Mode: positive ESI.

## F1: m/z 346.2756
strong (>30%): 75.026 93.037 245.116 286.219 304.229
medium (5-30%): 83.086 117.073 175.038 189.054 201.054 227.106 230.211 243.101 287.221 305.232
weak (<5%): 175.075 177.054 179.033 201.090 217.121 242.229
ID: Losses from the precursor: C3H6 to 304.229. By mass alone: 83.086 C6H11+. Eluted at 9.7 min.

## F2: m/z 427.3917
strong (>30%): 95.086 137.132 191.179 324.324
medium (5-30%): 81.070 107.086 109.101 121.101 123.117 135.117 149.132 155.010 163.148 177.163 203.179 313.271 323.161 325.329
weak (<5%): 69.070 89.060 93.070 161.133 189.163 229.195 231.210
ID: Tentative composition C30H51O+. This ion alone may not settle the call. Confidence 0.85. Eluted at 9.7 min.
Assigned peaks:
m/z 231.210 C17H27+
m/z 229.195 C17H25+
m/z 203.179 C15H23+
m/z 191.179 C14H23+
m/z 189.163 C14H21+
m/z 177.163 C13H21+
m/z 163.148 C12H19+
m/z 161.133 C12H17+
m/z 149.132 C11H17+
m/z 137.132 C10H17+
m/z 135.117 C10H15+
m/z 123.117 C9H15+
m/z 121.101 C9H13+
m/z 109.101 C8H13+
m/z 107.086 C8H11+
m/z 95.086 C7H11+
m/z 93.070 C7H9+
m/z 81.070 C6H9+
m/z 69.070 C5H9+

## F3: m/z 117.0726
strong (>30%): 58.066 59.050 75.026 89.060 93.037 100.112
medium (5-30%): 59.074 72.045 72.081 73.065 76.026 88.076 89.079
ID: Losses from the precursor: C3H6 to 75.026. Eluted at 9.7 min.

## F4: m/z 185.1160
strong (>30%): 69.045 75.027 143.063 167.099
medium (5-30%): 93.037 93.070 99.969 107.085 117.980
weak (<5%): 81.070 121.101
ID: Tentative composition C10H17O3+. This spectrum alone may not be enough to confirm it. Much of the strong signal is not assigned to this ion. Eluted at 9.7 min.

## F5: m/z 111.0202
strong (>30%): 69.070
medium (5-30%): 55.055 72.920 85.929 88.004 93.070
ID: Tentative composition C4H8KO+. This ion alone may not settle the call. Eluted at 9.8 min.

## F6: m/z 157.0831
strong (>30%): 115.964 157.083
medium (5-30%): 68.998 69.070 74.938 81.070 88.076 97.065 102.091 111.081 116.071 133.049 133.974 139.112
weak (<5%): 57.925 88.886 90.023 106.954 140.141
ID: Tentative composition C6H14NaO3+. This ion alone may not settle the call. Eluted at 9.8 min.

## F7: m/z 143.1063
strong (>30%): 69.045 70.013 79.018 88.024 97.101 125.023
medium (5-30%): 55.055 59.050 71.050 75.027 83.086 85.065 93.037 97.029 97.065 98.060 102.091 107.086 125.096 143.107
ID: Ion C8H15O2+, likely [M+H]+ of C8H14O2; structure open. Much of the strong signal is not assigned to this ion. Eluted at 9.8 min.

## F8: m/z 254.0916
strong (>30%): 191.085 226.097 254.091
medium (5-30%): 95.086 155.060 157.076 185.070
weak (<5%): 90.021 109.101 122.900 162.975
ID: Ion C14H12N3O2+, likely [M+H]+ of C14H11N3O2; structure open. Confidence 0.87. Eluted at 9.8 min.
Assigned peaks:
m/z 254.091 C14H12N3O2+ precursor
m/z 226.097 C13H12N3O+ (loss of CO)
m/z 185.070 C11H9N2O+ (loss of C3H3NO)
m/z 157.076 C10H9N2+ (loss of C4H3NO2)
m/z 155.060 C10H7N2+ (loss of C4H5NO2)
Structure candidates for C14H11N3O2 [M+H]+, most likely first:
Cc1nc(O)c(C=C2C=Nc3ccccc32)[nH]c1=O (in silico), p=23%
not listed, p=77%

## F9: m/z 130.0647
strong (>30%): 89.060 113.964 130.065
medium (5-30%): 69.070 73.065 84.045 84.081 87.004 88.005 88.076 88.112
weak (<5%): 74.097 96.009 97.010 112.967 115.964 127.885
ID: Tentative composition C9H8N+. This spectrum alone may not be enough to confirm it. Eluted at 9.8 min.

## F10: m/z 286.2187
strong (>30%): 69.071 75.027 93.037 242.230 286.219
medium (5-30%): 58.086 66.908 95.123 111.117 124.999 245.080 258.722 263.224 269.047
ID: Losses from the precursor: CO2 to 242.230. By mass alone: 111.117 C8H15+, 69.071 C5H9+. Eluted at 9.8 min.

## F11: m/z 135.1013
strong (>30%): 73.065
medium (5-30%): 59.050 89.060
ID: Likely 2-(2-Ethoxyethoxy)ethanol, CCOCCOCCO (C6H14O3, [M+H]+). Class: Organooxygen compounds. Confidence 0.80. Eluted at 9.8 min.
Assigned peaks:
m/z 89.060 C4H9O2+ (loss of C2H6O)
m/z 73.065 C4H9O+ (loss of C2H6O2)
m/z 59.050 C3H7O+ (loss of C3H8O2)
Structure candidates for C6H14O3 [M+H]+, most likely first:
2-(2-Ethoxyethoxy)ethanol, CCOCCOCCO, p=80%
not listed, p=20%

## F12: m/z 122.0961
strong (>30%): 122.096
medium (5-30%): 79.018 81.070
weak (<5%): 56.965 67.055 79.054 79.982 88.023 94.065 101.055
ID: Composition C8H12N+; not identified further. Eluted at 9.8 min.

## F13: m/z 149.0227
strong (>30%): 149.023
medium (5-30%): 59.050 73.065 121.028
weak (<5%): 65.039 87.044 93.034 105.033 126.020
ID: Composition C8H5O3+; not identified further. May be an in-source fragment. Eluted at 9.8 min.

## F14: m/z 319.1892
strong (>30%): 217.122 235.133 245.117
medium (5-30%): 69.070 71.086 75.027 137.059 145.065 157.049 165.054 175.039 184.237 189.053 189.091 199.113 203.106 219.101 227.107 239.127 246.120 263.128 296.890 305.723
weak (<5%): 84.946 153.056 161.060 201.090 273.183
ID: Ion C19H27O4+, likely [M+H]+ of C19H26O4; structure open. Confidence 0.74. Eluted at 9.9 min.
Assigned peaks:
m/z 273.183 C18H25O2+ (loss of CH2O2)
m/z 263.128 C15H19O4+ (loss of C4H8)
m/z 245.117 C15H17O3+ (loss of C4H10O)
m/z 239.127 C13H19O4+ (loss of C6H8)
m/z 235.133 C14H19O3+ (loss of C5H8O)
m/z 219.101 C13H15O3+
m/z 217.122 C14H17O2+
m/z 203.106 C13H15O2+
m/z 201.090 C13H13O2+
m/z 199.113 C14H15O+
m/z 189.091 C12H13O2+
m/z 175.039 C10H7O3+
m/z 165.054 C9H9O3+
m/z 161.060 C10H9O2+
m/z 157.049 C7H9O4+
m/z 145.065 C10H9O+
m/z 137.059 C8H9O2+
m/z 71.086 C5H11+
m/z 69.070 C5H9+

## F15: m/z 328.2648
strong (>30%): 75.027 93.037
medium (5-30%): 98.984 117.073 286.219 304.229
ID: Candidate ion formulas, none certain: C19H38NOS+ (score 0.16, explains 64%). Losses from the precursor: C3H6 to 286.219. Eluted at 9.9 min.

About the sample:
The study covers: Bacteria, Fungi
MS platform: Q Exactive Plus
Sample: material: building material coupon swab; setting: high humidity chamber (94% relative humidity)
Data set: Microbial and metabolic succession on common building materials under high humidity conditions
